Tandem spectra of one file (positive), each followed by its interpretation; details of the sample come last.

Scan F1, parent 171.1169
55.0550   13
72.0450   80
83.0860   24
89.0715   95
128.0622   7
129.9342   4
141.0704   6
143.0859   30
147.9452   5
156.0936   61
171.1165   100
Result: The ion is C13H15+. Elutes at 566 s.

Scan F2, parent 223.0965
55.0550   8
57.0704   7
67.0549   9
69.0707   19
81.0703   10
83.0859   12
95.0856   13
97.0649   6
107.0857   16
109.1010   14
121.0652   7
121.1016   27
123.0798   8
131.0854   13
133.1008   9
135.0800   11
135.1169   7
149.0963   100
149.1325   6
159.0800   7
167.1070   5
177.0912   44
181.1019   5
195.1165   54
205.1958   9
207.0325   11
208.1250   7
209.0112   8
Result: Ion C12H15O4+, likely [M+H]+ of C12H14O4; structure open. Elutes at 571 s.
Peaks: 55.0550 C4H7+ | 57.0704 C4H9+ | 67.0549 C5H7+ | 69.0707 C5H9+ | 81.0703 C6H9+ | 83.0859 C6H11+ | 95.0856 C7H11+ | 97.0649 C6H9O+ | 107.0857 C8H11+ | 109.1010 C8H13+ | 121.0652 C8H9O+ | 121.1016 C9H13+ | 131.0854 C10H11+ | 133.1008 C10H13+ | 135.0800 C9H11O+ | 135.1169 C10H15+ | 149.0963 C10H13O+ | 159.0800 C11H11O+ | 167.1070 C10H15O2+ | 177.0912 C11H13O2+

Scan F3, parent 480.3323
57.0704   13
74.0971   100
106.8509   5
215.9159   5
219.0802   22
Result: Fragments with one fitting formula: 74.0971 C4H12N+, 57.0704 C4H9+. Elutes at 573 s.

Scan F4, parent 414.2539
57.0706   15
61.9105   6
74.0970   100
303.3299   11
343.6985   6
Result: Formula candidates: C27H32N3O+ 0.52. The first would be C27H31N3O as [M+H]+. Assuming C27H32N3O+: main product ions: 74.0970 C4H12N+, 57.0706 C4H9+. Elutes at 577 s.

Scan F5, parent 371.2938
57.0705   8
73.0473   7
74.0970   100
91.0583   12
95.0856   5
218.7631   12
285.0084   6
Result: Fragments with one fitting formula: 74.0970 C4H12N+, 57.0705 C4H9+. Elutes at 579 s.

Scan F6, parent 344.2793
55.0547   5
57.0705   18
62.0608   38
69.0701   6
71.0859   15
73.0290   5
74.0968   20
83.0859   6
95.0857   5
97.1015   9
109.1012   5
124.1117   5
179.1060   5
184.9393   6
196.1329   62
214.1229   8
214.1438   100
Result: Tentative composition C19H38NO4+. Elutes at 581 s.
Peaks: 55.0547 C4H7+ | 57.0705 C4H9+ | 62.0608 C2H8NO+ | 69.0701 C5H9+ | 71.0859 C5H11+ | 73.0290 C3H5O2+ | 74.0968 C4H12N+ | 83.0859 C6H11+ | 95.0857 C7H11+ | 97.1015 C7H13+ | 109.1012 C8H13+ | 124.1117 C8H14N+ | 214.1438 C11H20NO3+

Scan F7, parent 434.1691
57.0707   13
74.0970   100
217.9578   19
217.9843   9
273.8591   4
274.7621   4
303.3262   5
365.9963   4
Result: Formula candidates: C15H32NO11S+ 0.09. Fragments with one fitting formula: 74.0970 C4H12N+. Elutes at 585 s.

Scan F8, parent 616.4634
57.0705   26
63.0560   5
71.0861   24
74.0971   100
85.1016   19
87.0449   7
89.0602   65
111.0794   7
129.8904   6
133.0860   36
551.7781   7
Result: Tentative composition C30H66NO11+. Likely class: Organooxygen compounds. Elutes at 590 s.
Peaks: 57.0705 C4H9+ | 71.0861 C5H11+ | 85.1016 C6H13+ | 87.0449 C4H7O2+ | 89.0602 C4H9O2+ | 133.0860 C6H13O3+

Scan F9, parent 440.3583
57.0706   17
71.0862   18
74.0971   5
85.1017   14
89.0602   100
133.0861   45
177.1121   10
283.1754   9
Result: [M+NH4]+ of C22H46O7; a weak lead is CCCCCCCCCCOCCOCCOCCOCCOCCOCCO or something close to it. Likely class: Organooxygen compounds. Elutes at 593 s.
Ranked candidates for C22H46O7 [M+NH4]+: CCCCCCCCCCOCCOCCOCCOCCOCCOCCO, p=0.63 | CC(C)CCCCCCCOCCOCCOCCOCCOCCOCCO, p=0.06 | none of these, p=0.31
Peaks: 57.0706 C4H9+ | 71.0862 C5H11+ | 85.1017 C6H13+ | 89.0602 C4H9O2+ | 133.0861 C6H13O3+ | 177.1121 C8H17O4+ | 283.1754 C12H27O7+

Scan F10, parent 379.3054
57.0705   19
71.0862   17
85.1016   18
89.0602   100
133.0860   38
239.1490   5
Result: [M+H]+ of C20H42O6; a weak lead is 2-[2-[2-[2-(2-decoxyethoxy)ethoxy]ethoxy]ethoxy]ethanol, CCCCCCCCCCOCCOCCOCCOCCOCCO or something close to it. Likely class: Organooxygen compounds. Elutes at 594 s.
Ranked candidates for C20H42O6 [M+H]+: 2-[2-[2-[2-(2-decoxyethoxy)ethoxy]ethoxy]ethoxy]ethanol, CCCCCCCCCCOCCOCCOCCOCCOCCO, p=0.62 | CCCCCCC(C)CCOCCOCCOCCOCCOCCO, p=0.03 | none of these, p=0.35
Peaks: 57.0705 C4H9+ | 71.0862 C5H11+ | 85.1016 C6H13+ | 89.0602 C4H9O2+ | 133.0860 C6H13O3+ | 239.1490 C10H23O6+

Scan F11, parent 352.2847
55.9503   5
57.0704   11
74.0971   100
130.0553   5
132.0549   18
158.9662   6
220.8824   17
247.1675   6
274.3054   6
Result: Formula candidates: C21H38NO3+ 0.73. The first would be C21H37NO3 as [M+H]+. Assuming C21H38NO3+: main product ions: 74.0971 C4H12N+, 57.0704 C4H9+. Elutes at 599 s.

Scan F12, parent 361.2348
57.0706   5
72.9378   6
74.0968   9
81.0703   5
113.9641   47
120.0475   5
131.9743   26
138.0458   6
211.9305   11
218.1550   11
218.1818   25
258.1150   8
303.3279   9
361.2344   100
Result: The ion is C20H34NaO4+. Another ion of the same compound would help confirm this. Much of the strong signal is not assigned to this ion. Elutes at 604 s.

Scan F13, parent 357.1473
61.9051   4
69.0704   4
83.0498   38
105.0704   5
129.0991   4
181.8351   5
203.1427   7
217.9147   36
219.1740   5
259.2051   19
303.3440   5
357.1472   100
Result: Fragments with one fitting formula: 105.0704 C8H9+, 83.0498 C5H7O+, 69.0704 C5H9+. Elutes at 606 s.

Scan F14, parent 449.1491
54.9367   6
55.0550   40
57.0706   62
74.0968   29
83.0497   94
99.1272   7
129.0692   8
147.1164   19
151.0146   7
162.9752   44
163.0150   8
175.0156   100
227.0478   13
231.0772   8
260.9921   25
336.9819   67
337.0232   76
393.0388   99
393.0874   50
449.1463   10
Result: Precursor loses C4H8 to 393.0874. Fragments with one fitting formula: 83.0497 C5H7O+, 74.0968 C4H12N+. Elutes at 606 s.

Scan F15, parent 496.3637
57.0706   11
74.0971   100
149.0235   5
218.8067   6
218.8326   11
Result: Formula candidates: C28H50NO6+ 0.43. Fragments with one fitting formula: 74.0971 C4H12N+. Elutes at 606 s.

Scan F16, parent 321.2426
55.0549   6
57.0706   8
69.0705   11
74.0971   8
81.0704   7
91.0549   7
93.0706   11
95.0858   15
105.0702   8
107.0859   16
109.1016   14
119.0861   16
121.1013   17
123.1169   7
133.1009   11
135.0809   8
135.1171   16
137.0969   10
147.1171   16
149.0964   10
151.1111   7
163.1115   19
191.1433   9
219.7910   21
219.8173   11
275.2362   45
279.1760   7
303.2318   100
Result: The ion is C20H33O3+. Elutes at 607 s.

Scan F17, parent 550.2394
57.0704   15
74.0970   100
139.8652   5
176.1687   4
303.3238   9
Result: Fragments with one fitting formula: 74.0970 C4H12N+, 57.0704 C4H9+. Elutes at 609 s.

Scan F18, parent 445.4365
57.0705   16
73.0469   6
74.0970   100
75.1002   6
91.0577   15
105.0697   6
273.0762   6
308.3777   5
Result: Formula candidates: C26H57N2O3+ 0.56. The first would be C26H56N2O3 as [M+H]+. Assuming C26H57N2O3+: fragments: 105.0697 C8H9+, 74.0970 C4H12N+, 57.0705 C4H9+. Elutes at 609 s.

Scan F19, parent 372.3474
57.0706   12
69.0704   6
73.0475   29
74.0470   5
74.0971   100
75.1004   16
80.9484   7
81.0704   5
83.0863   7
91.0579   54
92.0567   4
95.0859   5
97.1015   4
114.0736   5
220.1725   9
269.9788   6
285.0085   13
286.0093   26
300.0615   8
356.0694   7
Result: Tentative composition C22H46NO3+. Much of the strong signal is not assigned to this ion. Elutes at 609 s.

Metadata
Source given for the study: environmental samples
Instrument: Q Exactive
Preparation in this study: PPL solid-phase extraction of seawater DOM; stored at -80 C for two months; untargeted LC-MS/MS in positive mode on Q Exactive.
Method: LC-MS/MS positive mode, Q Exactive
Material: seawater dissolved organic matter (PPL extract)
Setting: CTD cast seawater
Data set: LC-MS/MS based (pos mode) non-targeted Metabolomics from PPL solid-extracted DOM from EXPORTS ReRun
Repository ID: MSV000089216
